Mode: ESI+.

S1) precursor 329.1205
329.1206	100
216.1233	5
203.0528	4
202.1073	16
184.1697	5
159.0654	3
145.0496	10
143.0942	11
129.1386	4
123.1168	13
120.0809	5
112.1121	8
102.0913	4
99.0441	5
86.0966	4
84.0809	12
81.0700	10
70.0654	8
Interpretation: Fragments with one fitting formula: 123.1168 C9H15+, 120.0809 C8H10N+, 112.1121 C7H14N+, 102.0913 C5H12NO+, 99.0441 C5H7O2+, 86.0966 C5H12N+, 84.0809 C5H10N+, 81.0700 C6H9+, 70.0654 C4H8N+. Commonly read as 120.0809 (phenylalanine immonium), 86.0966 (leucine or isoleucine immonium), 84.0809 (lysine or pipecolate immonium), though other structures fit. No formula scored well. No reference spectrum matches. Observed at 7.9 min.

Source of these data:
Organism: Solanum lycopersicum
Acquired on: Q Exactive
Method: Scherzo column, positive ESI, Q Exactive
Material: Seedling
Extract: methanol-water (1:1)
Time: 3 days post planting
Title: Tomato Endophyte Positive Mode
Tags: Tomato, Endophyte
